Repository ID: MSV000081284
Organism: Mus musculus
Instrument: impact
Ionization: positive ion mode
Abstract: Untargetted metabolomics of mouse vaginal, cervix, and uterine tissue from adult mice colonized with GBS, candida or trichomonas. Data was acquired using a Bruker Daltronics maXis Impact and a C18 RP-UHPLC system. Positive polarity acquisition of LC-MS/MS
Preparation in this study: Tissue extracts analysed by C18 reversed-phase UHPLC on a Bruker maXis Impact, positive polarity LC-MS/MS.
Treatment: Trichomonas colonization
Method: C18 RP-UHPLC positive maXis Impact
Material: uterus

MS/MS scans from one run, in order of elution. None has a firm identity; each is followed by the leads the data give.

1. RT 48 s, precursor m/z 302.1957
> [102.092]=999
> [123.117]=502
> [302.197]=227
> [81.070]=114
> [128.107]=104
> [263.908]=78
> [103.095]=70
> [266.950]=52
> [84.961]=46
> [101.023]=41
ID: Tentatively CC1(C)CC(OC(=O)CCC(=O)O)CC(C)(C)N1CCO (C15H27NO5, [M+H]+). This scan alone may not settle the call.
Assigned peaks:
- 81.070 C6H9+
- 101.023 C4H5O3+
- 102.092 C5H12NO+
- 123.117 C9H15+ (C6H13NO5 lost)
- 128.107 C7H14NO+ (C8H14O4 lost)
- 302.197 C15H28NO5+ precursor
Structure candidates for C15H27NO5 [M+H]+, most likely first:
- CC1(C)CC(OC(=O)CCC(=O)O)CC(C)(C)N1CCO, p=0.60
- CC1(C)CC(O)CC(C)(C)N1CCOC(=O)CCC(=O)O, p=0.04
- CCON1C(C)(C)CC(OC(=O)CCC(=O)O)CC1(C)C, p=0.03
- CC(O)N1C(C)(C)CC(OC(=O)CCC(=O)O)CC1(C)C, p=0.03
- none of these, p=0.30

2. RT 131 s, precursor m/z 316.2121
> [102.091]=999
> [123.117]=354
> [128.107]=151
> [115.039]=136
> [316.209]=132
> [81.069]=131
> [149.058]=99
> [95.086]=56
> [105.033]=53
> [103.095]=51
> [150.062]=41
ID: C16H30NO5+; most likely C16H29NO5 as [M+H]+. No structure assigned. Class: Fatty Acyls.
Assigned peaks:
- 81.069 C6H9+
- 95.086 C7H11+
- 102.091 C5H12NO+
- 105.033 C7H5O+
- 115.039 C5H7O3+
- 123.117 C9H15+ (C7H15NO5 lost)
- 128.107 C7H14NO+ (C9H16O4 lost)
- 149.058 C9H9O2+ (C7H21NO3 lost)
- 316.209 C16H30NO5+ precursor
Structure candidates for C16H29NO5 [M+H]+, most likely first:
- COC(=O)CCC(=O)OCCN1C(C)(C)CC(O)CC1(C)C, p=0.11
- CC1(C)CC(OC(=O)CCCC(=O)O)CC(C)(C)N1CCO (in silico), p=0.03
- COC(=O)CCC(=O)OC1CC(C)(C)N(CCO)C(C)(C)C1 (in silico), p=0.03
- none of these, p=0.83

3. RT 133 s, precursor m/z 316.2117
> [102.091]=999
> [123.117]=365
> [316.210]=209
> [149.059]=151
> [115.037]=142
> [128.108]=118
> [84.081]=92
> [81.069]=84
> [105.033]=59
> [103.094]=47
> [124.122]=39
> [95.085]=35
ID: C16H30NO5+; most likely C16H29NO5 as [M+H]+. No structure assigned. Class: Fatty Acyls.
Assigned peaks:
- 81.069 C6H9+
- 84.081 C5H10N+
- 102.091 C5H12NO+
- 105.033 C7H5O+
- 115.037 C5H7O3+
- 123.117 C9H15+ (C7H15NO5 lost)
- 128.108 C7H14NO+ (C9H16O4 lost)
- 149.059 C9H9O2+ (C7H21NO3 lost)
- 316.210 C16H30NO5+ precursor
Structure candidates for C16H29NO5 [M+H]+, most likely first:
- COC(=O)CCC(=O)OCCN1C(C)(C)CC(O)CC1(C)C, p=0.11
- CC1(C)CC(OC(=O)CCCC(=O)O)CC(C)(C)N1CCO (in silico), p=0.03
- COC(=O)CCC(=O)OC1CC(C)(C)N(CCO)C(C)(C)C1 (in silico), p=0.03
- none of these, p=0.83

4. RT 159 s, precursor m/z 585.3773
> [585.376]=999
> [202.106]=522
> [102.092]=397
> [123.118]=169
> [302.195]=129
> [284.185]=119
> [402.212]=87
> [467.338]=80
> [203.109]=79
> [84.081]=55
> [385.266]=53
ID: C30H53N2O9+; most likely C30H52N2O9 as [M+H]+. No structure assigned.
Assigned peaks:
- 84.081 C5H10N+
- 102.092 C5H12NO+
- 202.106 C9H16NO4+
- 284.185 C15H26NO4+
- 302.195 C15H28NO5+
- 385.266 C20H37N2O5+
- 402.212 C19H32NO8+ (C11H21NO lost)
- 467.338 C27H47O6+ (C3H6N2O3 lost)
- 585.376 C30H53N2O9+ precursor

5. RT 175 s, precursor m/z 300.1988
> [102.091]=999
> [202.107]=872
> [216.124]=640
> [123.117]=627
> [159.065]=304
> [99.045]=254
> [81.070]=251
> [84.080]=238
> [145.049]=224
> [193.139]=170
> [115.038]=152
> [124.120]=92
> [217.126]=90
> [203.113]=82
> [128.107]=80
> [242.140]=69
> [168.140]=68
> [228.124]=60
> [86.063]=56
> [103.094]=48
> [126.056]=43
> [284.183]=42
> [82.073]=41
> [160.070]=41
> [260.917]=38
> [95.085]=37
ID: Reads as magnesium adduct ion (MgC12H31NO4Na+).

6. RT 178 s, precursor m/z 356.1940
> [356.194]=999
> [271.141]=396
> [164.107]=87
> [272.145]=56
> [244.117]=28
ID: C18H27N3NaO3+; most likely C18H27N3O3 as [M+Na]+. No structure assigned. Another ion of the same compound would help confirm this.
Assigned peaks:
- 164.107 C10H14NO+ (C8H13N2NaO2 lost)
- 356.194 C18H27N3NaO3+ precursor

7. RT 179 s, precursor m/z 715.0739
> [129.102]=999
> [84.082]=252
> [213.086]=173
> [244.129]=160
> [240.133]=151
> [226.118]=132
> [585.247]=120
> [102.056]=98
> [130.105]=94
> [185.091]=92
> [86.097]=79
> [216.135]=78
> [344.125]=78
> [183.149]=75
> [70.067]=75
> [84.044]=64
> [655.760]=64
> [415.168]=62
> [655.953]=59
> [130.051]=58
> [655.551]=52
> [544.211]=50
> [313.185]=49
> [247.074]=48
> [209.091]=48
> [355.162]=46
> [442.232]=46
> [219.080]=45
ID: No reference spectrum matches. Formula: undetermined. Small ions: 102.056 C4H8NO2+, 86.097 C5H12N+, 84.082 C5H10N+, 70.067 C4H8N+. Often a marker: 84.082 (lysine or pipecolate immonium); isomers are possible.

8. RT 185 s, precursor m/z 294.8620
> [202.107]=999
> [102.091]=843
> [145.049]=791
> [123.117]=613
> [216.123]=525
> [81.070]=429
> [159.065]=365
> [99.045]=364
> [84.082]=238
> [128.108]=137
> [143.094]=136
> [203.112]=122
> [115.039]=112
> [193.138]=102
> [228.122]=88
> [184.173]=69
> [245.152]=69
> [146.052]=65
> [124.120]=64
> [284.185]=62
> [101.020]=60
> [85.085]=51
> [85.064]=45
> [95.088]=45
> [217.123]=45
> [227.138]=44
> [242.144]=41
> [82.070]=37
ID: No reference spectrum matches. Formula: undetermined. Small ions: 84.082 C5H10N+, 81.070 C6H9+. Often a marker: 84.082 (lysine or pipecolate immonium); isomers are possible.

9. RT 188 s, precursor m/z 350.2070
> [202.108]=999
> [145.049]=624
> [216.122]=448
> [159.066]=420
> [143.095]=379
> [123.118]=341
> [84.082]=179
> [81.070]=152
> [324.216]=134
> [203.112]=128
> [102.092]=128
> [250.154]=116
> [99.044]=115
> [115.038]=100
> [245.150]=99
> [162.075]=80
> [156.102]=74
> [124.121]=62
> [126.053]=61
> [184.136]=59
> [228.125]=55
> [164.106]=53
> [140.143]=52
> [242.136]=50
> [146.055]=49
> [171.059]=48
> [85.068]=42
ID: Best ion formula, uncertain: C18H28N3O4+. This scan alone may not settle the call.
Assigned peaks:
- 81.070 C6H9+
- 84.082 C5H10N+
- 99.044 C5H7O2+
- 102.092 C5H12NO+
- 115.038 C5H7O3+
- 123.118 C9H15+
- 126.053 C6H8NO2+
- 140.143 C9H18N+
- 145.049 C6H9O4+
- 156.102 C8H14NO2+ (C10H14N2O2 lost)
- 159.066 C7H11O4+ (C11H17N3 lost)
- 162.075 C6H12NO4+ (C12H16N2 lost)
- 164.106 C10H14NO+ (C8H14N2O3 lost)
- 202.108 C9H16NO4+ (C9H12N2 lost)
- 216.122 C10H18NO4+ (C8H10N2 lost)
- 242.136 C12H20NO4+ (C6H8N2 lost)
- 250.154 C13H20N3O2+ (C5H8O2 lost)
Structure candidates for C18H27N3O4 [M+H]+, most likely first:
- Leu-Ala-Phe, CC(C)CC(N)C(=O)NC(C)C(=O)NC(Cc1ccccc1)C(=O)O, p=0.05
- Phe-Ala-Ile, CCC(C)C(NC(=O)C(C)NC(=O)C(N)Cc1ccccc1)C(=O)O, p=0.05
- Phe-Ile-Ala, CCC(C)C(NC(=O)C(N)Cc1ccccc1)C(=O)NC(C)C(=O)O, p=0.04
- Ala-Phe-Leu, CC(C)CC(NC(=O)C(Cc1ccccc1)NC(=O)C(C)N)C(=O)O, p=0.03
- Phe-Leu-Ala, CC(C)CC(NC(=O)C(N)Cc1ccccc1)C(=O)NC(C)C(=O)O, p=0.03
- none of these, p=0.80

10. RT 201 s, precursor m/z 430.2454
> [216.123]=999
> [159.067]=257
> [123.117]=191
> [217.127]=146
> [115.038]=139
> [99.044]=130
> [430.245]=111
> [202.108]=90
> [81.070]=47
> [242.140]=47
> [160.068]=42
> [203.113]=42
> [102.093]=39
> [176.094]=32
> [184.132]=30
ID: [M+H]+ of C21H35NO8, probably COC(=O)CCC(=O)OCCN1C(C)(C)CC(OC(=O)CCC(=O)OC)CC1(C)C. Class: Carboxylic acids and derivatives.
Assigned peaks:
- 81.070 C6H9+
- 99.044 C5H7O2+
- 115.038 C5H7O3+
- 123.117 C9H15+
- 202.108 C9H16NO4+
- 216.123 C10H18NO4+
- 430.245 C21H36NO8+ precursor
Structure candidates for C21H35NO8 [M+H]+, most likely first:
- COC(=O)CCC(=O)OCCN1C(C)(C)CC(OC(=O)CCC(=O)OC)CC1(C)C, p=0.78
- none of these, p=0.22

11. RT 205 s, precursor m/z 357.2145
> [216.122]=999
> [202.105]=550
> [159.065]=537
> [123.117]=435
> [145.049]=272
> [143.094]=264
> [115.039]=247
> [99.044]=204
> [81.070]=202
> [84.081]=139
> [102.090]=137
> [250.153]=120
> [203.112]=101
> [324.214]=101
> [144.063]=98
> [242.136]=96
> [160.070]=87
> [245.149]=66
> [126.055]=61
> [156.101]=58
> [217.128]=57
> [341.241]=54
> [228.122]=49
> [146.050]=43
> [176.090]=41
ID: Reads as magnesium adduct ion (MgC17H34N2O2Cl+).

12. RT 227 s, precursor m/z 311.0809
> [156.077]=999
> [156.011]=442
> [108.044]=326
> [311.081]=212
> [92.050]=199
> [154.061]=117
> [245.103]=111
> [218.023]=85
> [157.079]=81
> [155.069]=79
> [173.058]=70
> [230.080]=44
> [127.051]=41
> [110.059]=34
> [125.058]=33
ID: [M+H]+ of C12H14N4O4S, probably Sulfadimethoxine, COc1cc(NS(=O)(=O)c2ccc(N)cc2)nc(OC)n1.
Assigned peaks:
- 92.050 C6H6N+
- 108.044 C6H6NO+
- 127.051 C5H7N2O2+ (C7H8N2O2S lost)
- 154.061 C6H8N3O2+ (C6H7NO2S lost)
- 155.069 C8H11O3+ (C4H4N4OS lost)
- 156.011 C6H6NO2S+ (C6H9N3O2 lost)
- 156.077 C6H10N3O2+ (C6H5NO2S lost)
- 218.023 C6H8N3O4S+ (C6H7N lost)
- 245.103 C12H13N4O2+ (H2O2S lost)
- 311.081 C12H15N4O4S+ precursor
Structure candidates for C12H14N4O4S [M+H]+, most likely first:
- Sulfadimethoxine, COc1cc(NS(=O)(=O)c2ccc(N)cc2)nc(OC)n1, p=0.79
- sulphamoprine, COc1cc(OC)nc(NS(=O)(=O)c2ccc(N)cc2)n1, p=0.09
- Sulfadoxine, COc1ncnc(NS(=O)(=O)c2ccc(N)cc2)c1OC, p=0.05
- none of these, p=0.07

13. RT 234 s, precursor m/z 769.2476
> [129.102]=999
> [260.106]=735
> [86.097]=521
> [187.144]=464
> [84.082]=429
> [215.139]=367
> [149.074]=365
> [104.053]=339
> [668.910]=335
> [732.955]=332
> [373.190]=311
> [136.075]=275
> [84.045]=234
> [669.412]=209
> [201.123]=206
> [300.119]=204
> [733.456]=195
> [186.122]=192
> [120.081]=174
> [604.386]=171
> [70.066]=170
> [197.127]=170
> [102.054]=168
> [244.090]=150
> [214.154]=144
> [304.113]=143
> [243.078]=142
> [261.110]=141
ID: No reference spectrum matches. Formula: undetermined. Small ions: 102.054 C4H8NO2+, 86.097 C5H12N+, 84.082 C5H10N+, 84.045 C4H6NO+, 70.066 C4H8N+. Often a marker: 86.097 (leucine or isoleucine immonium), 84.082 (lysine or pipecolate immonium), 84.045 (glutamate or glutamine fragment); isomers are possible.

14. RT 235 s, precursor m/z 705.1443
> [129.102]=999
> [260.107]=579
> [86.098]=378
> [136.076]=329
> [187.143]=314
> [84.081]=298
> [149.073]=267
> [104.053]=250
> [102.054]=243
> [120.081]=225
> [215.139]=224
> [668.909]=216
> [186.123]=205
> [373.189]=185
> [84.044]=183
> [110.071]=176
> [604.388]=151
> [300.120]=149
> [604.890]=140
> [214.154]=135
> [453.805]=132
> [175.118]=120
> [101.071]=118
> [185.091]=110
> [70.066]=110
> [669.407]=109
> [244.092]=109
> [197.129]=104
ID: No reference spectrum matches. Formula: undetermined. Small ions: 102.054 C4H8NO2+, 101.071 C4H9N2O+, 86.098 C5H12N+, 84.081 C5H10N+, 70.066 C4H8N+. Often a marker: 86.098 (leucine or isoleucine immonium), 84.081 (lysine or pipecolate immonium); isomers are possible.

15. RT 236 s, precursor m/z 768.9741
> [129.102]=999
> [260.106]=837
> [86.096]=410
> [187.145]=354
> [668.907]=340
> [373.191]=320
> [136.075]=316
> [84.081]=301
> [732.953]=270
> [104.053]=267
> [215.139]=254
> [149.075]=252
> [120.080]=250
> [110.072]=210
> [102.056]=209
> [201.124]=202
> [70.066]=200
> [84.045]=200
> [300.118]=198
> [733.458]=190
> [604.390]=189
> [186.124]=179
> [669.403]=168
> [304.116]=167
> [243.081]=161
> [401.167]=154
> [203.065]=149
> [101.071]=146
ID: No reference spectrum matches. Formula: undetermined. Losses from the precursor: 2 H2O to 732.953. Small ions: 102.056 C4H8NO2+, 101.071 C4H9N2O+, 86.096 C5H12N+, 84.081 C5H10N+, 84.045 C4H6NO+, 70.066 C4H8N+. Often a marker: 86.096 (leucine or isoleucine immonium), 84.081 (lysine or pipecolate immonium), 84.045 (glutamate or glutamine fragment); isomers are possible.

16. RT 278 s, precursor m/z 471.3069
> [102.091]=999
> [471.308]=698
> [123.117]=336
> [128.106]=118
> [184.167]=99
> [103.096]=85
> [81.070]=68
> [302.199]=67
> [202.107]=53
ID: C24H43N2O7+; most likely C24H42N2O7 as [M+H]+. No structure assigned.
Assigned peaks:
- 81.070 C6H9+
- 102.091 C5H12NO+
- 123.117 C9H15+
- 128.106 C7H14NO+
- 184.167 C11H22NO+
- 202.107 C9H16NO4+
- 471.308 C24H43N2O7+ precursor

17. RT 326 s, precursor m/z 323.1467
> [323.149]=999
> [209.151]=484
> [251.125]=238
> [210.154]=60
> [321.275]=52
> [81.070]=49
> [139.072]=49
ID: Best ion formula, uncertain: C15H24NaO6+. This scan alone may not settle the call.
Assigned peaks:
- 81.070 C6H9+
- 139.072 C6H12NaO2+ (C9H12O4 lost)

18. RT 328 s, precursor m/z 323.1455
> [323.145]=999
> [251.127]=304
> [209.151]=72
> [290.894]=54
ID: Ion formula C15H24NaO6+; adduct and structure open. This scan alone may not settle the call.
Assigned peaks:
- 251.127 C14H19O4+ (CH5NaO2 lost)
- 323.145 C15H24NaO6+ precursor

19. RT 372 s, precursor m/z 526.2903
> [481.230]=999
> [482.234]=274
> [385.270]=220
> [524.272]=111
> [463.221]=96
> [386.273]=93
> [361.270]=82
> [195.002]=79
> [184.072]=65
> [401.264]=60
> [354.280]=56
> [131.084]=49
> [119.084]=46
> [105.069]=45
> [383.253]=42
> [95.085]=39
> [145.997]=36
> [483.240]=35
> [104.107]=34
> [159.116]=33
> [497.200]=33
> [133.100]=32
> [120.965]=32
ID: Ion formula C27H45NO7P+; adduct and structure open. This scan alone may not settle the call.
Assigned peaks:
- 105.069 C8H9+
- 119.084 C9H11+
- 131.084 C10H11+
- 184.072 C5H15NO4P+
- 195.002 C5H8O6P+
- 354.280 C24H36NO+ (C3H9O6P lost)
- 361.270 C23H37O3+ (C4H8NO4P lost)
- 463.221 C25H36O6P+ (C2H9NO lost)
- 481.230 C25H38O7P+ (C2H7N lost)
